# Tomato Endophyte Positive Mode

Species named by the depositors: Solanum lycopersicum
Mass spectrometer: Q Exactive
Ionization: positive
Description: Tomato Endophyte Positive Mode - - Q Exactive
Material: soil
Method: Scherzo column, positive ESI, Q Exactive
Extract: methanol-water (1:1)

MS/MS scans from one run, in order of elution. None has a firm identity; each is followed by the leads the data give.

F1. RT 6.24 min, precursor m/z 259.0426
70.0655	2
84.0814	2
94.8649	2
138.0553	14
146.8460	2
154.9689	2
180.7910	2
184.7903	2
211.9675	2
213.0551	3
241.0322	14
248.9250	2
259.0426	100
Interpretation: Neutral losses: H2O to 241.0322. Small ions: 138.0553 C7H8NO2+.

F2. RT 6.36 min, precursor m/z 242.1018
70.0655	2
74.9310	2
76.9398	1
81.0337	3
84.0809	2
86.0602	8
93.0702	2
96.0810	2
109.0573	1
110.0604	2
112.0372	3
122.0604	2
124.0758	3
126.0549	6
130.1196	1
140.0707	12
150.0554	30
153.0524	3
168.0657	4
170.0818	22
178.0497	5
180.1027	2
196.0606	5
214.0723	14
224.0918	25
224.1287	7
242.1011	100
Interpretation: Formula candidates: C11H16NO5+, score 0.87. If right, neutral C11H15NO5, [M+H]+. Assuming C11H16NO5+: main product ions: 224.0918 C11H14NO4+, 214.0723 C9H12NO5+, 196.0606 C9H10NO4+, 180.1027 C10H14NO2+, 178.0497 C9H8NO3+, 170.0818 C8H12NO3+, 168.0657 C8H10NO3+, 150.0554 C8H8NO2+, 140.0707 C7H10NO2+, 126.0549 C6H8NO2+, 124.0758 C7H10NO+, 122.0604 C7H8NO+, 110.0604 C6H8NO+, 96.0810 C6H10N+, 93.0702 C7H9+, 86.0602 C4H8NO+, 84.0809 C5H10N+, 81.0337 C5H5O+, 70.0655 C4H8N+. Neutral losses: H2O to 224.0918, C2H6O to 196.0606.

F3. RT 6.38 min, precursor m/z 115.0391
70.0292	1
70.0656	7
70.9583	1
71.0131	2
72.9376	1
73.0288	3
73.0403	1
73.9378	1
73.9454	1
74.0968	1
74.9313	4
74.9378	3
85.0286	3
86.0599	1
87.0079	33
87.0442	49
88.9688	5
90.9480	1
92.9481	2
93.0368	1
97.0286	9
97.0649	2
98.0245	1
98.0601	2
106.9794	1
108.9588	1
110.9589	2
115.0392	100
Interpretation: Neutral losses: H2O to 97.0286, CO to 87.0442, C2H4 to 87.0079. Small ions: 97.0286 C5H5O2+, 87.0442 C4H7O2+, 87.0079 C3H3O3+, 85.0286 C4H5O2+, 73.0288 C3H5O2+.

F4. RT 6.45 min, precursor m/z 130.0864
70.0656	13	C4H8N+ loss of C2H4O2
71.9297	18
72.9376	6
78.9974	2
82.0656	2
83.0493	2
84.0447	100	C4H6NO+ loss of C2H6O
84.0810	30	C5H10N+ loss of CH2O2
85.0287	8	C4H5O2+ loss of C2H7N
85.0650	4	C5H9O+ loss of CH3NO
88.0759	9	C4H10NO+ loss of C2H2O
88.9082	7
88.9528	4
89.9066	7
89.9399	5
90.9479	4
94.0653	3
95.0495	2
97.0078	29
97.0525	2
101.0474	4
107.0009	2
107.9506	16
112.0758	9	C6H10NO+ loss of H2O
115.0629	10
120.0239	6
125.9612	31
130.0865	84	C6H12NO2+ precursor
Interpretation: Likely formula C6H11NO2 ([M+H]+, ion C6H12NO2+).

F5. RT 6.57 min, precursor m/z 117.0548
70.9955	3
71.0132	11	C3H3O2+ loss of C2H6O
71.0495	100	C4H7O+ loss of CH2O2
71.9298	2
72.0812	2
72.9246	2
72.9375	11
73.0288	59	C3H5O2+ loss of C2H4O
75.0442	3
76.9284	4
76.9333	4
81.0337	18	C5H5O+ loss of 2 H2O
89.0235	4	C3H5O3+ loss of C2H4
90.9477	9
91.0540	5
93.0368	14
93.9561	3
94.0364	13
94.9439	4
97.0078	6
98.9843	41
99.0443	75	C5H7O2+ loss of H2O
100.0761	3
107.0524	5
115.0544	19
117.0549	58	C5H9O3+ precursor
Interpretation: Likely formula C5H8O3 ([M+H]+, ion C5H9O3+).

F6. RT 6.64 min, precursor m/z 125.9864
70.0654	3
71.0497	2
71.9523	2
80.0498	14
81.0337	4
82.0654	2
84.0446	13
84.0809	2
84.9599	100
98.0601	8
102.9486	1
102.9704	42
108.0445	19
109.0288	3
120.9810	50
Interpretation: Probably not a sample metabolite as such: calcium adduct ion, CaC3H4NO2+.

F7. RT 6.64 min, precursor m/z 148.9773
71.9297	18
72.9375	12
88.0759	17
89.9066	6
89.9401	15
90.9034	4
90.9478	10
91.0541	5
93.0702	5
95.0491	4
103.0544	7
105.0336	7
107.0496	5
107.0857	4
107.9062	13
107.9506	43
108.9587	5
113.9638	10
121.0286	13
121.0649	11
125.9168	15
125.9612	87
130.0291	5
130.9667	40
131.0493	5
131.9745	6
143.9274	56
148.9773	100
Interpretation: Likely inorganic or metal-containing ion.

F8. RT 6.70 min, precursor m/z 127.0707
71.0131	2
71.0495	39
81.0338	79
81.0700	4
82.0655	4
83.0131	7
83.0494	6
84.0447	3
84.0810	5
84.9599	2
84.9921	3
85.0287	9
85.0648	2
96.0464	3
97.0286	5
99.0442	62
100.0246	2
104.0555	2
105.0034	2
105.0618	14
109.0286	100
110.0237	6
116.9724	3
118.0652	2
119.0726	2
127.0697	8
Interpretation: Not annotated.

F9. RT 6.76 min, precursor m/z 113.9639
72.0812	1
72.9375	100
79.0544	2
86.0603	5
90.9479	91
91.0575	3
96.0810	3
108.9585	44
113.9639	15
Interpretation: Probably not a sample metabolite as such: iron adduct ion, FeC2H4NO+.

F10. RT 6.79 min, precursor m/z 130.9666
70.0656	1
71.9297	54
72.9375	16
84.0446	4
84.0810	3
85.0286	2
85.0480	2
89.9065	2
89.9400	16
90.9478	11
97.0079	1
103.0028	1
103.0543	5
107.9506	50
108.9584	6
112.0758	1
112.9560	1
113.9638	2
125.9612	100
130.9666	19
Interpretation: Likely inorganic or metal-containing ion.

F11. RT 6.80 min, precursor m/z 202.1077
71.9297	16
72.0448	20	C3H6NO+
72.9375	27
73.0288	11	C3H5O2+
86.0603	10	C4H8NO+
90.9479	29
95.0492	12	C6H7O+
97.0285	11	C5H5O2+
98.0240	10	C4H4NO2+
100.0396	14	C4H6NO2+
107.9505	12
108.9585	14
114.0551	23	C5H8NO2+ loss of C4H8O2
116.0343	26	C4H6NO3+ loss of C5H10O
124.0760	24	C7H10NO+ loss of C2H6O3
125.0234	11	C6H5O3+ loss of C3H11NO
125.9613	24
128.0712	15	C6H10NO2+ loss of C3H6O2
132.0654	10	C5H10NO3+ loss of C4H6O
138.0549	23	C7H8NO2+ loss of C2H8O2
142.0867	31	C7H12NO2+ loss of C2H4O2
149.9615	26
156.0658	54	C7H10NO3+ loss of C2H6O
156.1023	9	C8H14NO2+ loss of CH2O2
167.9722	9
184.0610	59
184.0967	32	C9H14NO3+ loss of H2O
202.1078	100	C9H16NO4+ precursor
Interpretation: Likely formula C9H15NO4 ([M+H]+, ion C9H16NO4+).

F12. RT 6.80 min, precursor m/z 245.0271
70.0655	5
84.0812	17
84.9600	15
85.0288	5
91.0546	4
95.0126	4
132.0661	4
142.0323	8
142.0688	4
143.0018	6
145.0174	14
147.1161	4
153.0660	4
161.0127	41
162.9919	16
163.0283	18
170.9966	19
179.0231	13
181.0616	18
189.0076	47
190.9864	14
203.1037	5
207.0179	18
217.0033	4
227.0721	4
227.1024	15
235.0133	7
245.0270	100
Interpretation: Small ions: 95.0126 C5H3O2+, 91.0546 C7H7+, 85.0288 C4H5O2+.

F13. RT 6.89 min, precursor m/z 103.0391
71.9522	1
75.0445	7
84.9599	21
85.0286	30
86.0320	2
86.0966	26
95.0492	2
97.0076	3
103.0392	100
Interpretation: Neutral losses: H2O to 85.0286, CO to 75.0445. Small ions: 85.0286 C4H5O2+, 75.0445 C3H7O2+.

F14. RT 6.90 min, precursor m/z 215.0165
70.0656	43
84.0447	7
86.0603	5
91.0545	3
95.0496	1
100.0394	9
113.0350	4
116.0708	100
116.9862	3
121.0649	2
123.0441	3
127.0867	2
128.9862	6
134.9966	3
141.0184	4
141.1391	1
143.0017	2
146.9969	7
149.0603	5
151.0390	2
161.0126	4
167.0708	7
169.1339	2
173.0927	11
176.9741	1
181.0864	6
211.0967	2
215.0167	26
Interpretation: Not annotated.

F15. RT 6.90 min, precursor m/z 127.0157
71.0496	9
81.0338	21
83.0130	2
83.0493	2
84.0810	2
85.0287	3
97.0286	2
98.9843	100	H4O4P+ loss of C2H4
99.0442	17
105.0617	1
109.0286	29
110.0240	2
116.9949	3
Interpretation: [M+H]+ of C2H7O4P, probably Ethyl dihydrogen phosphate, CCOP(=O)(O)O. Class: Organic phosphoric acids and derivatives.
Candidates for C2H7O4P [M+H]+, with the chance of each: Ethyl dihydrogen phosphate, CCOP(=O)(O)O 79%; none of these 21%
